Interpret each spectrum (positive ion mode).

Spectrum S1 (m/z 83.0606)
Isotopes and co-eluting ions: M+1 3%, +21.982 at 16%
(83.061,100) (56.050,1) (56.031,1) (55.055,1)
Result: Likely formula C4H6N2 ([M+H]+, ion C4H7N2+). RT = 14.5 min CE 30.

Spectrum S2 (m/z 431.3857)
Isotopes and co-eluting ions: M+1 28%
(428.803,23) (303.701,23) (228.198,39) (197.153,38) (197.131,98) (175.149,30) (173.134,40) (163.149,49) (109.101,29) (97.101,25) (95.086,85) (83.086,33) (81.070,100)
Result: Small ions: 163.149 C12H19+, 97.101 C7H13+, 95.086 C7H11+, 83.086 C6H11+, 81.070 C6H9+. RT = 14.5 min CE 30.

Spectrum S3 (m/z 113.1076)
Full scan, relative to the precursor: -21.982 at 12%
(113.108,62)(C6H13N2+ precursor) (105.088,9) (100.921,9) (96.081,100)(C6H10N+) (71.919,9) (70.976,9) (70.065,99)(C4H8N+) (54.043,8)
Result: Likely formula C6H12N2 ([M+H]+, ion C6H13N2+). RT = 14.6 min CE 30.

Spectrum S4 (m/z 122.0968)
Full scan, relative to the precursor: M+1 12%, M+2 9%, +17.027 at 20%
(122.097,100)(C8H12N+ precursor) (81.070,1)(C6H9+) (79.055,1)(C6H7+)
Result: The ion is C8H12N+. This scan alone may not settle the call. RT = 14.6 min CE 30.

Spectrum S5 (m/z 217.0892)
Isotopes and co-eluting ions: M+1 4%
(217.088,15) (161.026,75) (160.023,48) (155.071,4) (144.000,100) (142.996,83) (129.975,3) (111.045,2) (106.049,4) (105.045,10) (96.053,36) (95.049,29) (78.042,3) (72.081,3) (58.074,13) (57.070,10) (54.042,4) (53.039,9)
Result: Reads as magnesium adduct ion (MgC4H16N3O4Na+). RT = 14.6 min CE 30.

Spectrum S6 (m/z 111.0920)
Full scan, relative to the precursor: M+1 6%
(111.092,100)(C6H11N2+ precursor) (84.984,1) (70.065,21)(C4H8N+)
Result: The ion is C6H11N2+. This scan alone may not settle the call. RT = 14.6 min CE 30.

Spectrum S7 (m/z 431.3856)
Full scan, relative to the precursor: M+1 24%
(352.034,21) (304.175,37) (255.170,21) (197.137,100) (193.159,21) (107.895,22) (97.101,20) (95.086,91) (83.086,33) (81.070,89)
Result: Small ions: 97.101 C7H13+, 95.086 C7H11+, 83.086 C6H11+, 81.070 C6H9+. RT = 14.6 min CE 30.

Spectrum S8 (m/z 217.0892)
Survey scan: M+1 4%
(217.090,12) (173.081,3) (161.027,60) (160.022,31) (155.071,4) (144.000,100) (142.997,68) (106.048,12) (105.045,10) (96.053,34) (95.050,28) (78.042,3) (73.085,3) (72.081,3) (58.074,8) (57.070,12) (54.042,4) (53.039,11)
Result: Reads as magnesium adduct ion (MgC4H16N3O4Na+). RT = 14.6 min CE 30.

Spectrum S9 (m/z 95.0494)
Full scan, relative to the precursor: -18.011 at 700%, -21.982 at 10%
(95.049,100)(C6H7O+ precursor) (77.089,13) (67.054,16)(C5H7+)
Result: Tentatively Phenol, Oc1ccccc1 (C6H6O, [M+H]+). This scan alone may not settle the call. RT = 14.6 min CE 30.
Structure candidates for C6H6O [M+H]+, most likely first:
- 0.64 Phenol, Oc1ccccc1
- 0.03 bicyclo[2.2.0]hex-5-en-2-one, O=C1CC2C=CC12
- 0.33 other

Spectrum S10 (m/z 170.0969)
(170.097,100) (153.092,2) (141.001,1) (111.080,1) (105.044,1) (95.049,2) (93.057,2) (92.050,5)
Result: The ion is C12H12N+. RT = 14.6 min CE 30.

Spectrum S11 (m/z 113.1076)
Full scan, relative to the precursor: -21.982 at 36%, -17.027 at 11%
(113.107,58)(C6H13N2+ precursor) (103.054,12) (96.081,100)(C6H10N+) (70.065,95)(C4H8N+) (68.935,10)
Result: Likely formula C6H12N2 ([M+H]+, ion C6H13N2+). RT = 14.7 min CE 30.

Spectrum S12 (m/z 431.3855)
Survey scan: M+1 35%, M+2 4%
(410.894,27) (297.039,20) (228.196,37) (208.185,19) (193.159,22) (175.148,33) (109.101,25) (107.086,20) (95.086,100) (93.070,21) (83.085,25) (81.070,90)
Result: Small ions: 109.101 C8H13+, 107.086 C8H11+, 95.086 C7H11+, 93.070 C7H9+, 83.085 C6H11+, 81.070 C6H9+. RT = 14.7 min CE 30.

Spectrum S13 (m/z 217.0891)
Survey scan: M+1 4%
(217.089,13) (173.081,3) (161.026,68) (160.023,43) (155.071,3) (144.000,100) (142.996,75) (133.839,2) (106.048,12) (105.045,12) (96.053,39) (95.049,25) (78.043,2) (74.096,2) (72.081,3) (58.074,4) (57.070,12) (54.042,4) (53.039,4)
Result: Reads as magnesium adduct ion (MgC4H16N3O4Na+). RT = 14.7 min CE 30.

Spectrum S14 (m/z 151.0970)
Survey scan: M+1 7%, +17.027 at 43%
(95.085,5) (89.060,100)(C4H9O2+) (85.976,4) (52.929,4)
Result: Likely formula C6H14O4 ([M+H]+, ion C6H15O4+). RT = 14.7 min CE 30.
Structure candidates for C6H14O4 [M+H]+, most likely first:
- 0.41 Triethylene glycol, OCCOCCOCCO
- 0.59 other

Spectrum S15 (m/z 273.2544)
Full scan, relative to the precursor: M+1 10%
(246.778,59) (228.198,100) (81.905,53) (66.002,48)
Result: Ion formula probably C15H33N2O2+. This scan alone may not settle the call. Much of the strong signal is not assigned to this ion. RT = 14.7 min CE 30.

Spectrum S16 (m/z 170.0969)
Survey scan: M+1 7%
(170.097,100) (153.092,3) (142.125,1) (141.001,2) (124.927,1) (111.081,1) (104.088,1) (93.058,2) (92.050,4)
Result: The ion is C12H12N+. RT = 14.7 min CE 30.

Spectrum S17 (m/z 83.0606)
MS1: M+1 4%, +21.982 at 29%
(83.061,100)(C4H7N2+ precursor) (56.050,1)(C3H6N+) (55.055,1) (50.982,1)
Result: Likely formula C4H6N2 ([M+H]+, ion C4H7N2+). RT = 14.7 min CE 30.
Structure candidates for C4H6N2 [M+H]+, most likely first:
- 0.33 Fomepizole, Cc1cn[nH]c1
- 0.05 1-Methylimidazole, Cn1ccnc1
- 0.05 4-methylimidazole, Cc1cnc[nH]1
- 0.57 other

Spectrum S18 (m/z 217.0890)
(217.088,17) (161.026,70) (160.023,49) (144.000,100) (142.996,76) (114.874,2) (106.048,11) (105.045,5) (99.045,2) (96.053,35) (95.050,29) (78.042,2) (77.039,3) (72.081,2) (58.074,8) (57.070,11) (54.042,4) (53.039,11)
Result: Reads as magnesium adduct ion (MgC4H16N3O4Na+). RT = 14.7 min CE 30.

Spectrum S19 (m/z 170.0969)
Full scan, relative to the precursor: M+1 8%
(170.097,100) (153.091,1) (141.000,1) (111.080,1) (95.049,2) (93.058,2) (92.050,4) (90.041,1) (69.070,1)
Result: The ion is C12H12N+. RT = 14.8 min CE 30.

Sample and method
Source: Homo sapiens
Mass spectrometer: Thermo Q Exactive Plus Orbitrap
Study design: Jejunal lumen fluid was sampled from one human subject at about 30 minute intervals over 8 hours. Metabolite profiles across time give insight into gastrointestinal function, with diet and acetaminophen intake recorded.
Sample: time: time point 14; material: jejunum lumen supernatant; method: HILIC, positive mode; factor: Time point 14
Study: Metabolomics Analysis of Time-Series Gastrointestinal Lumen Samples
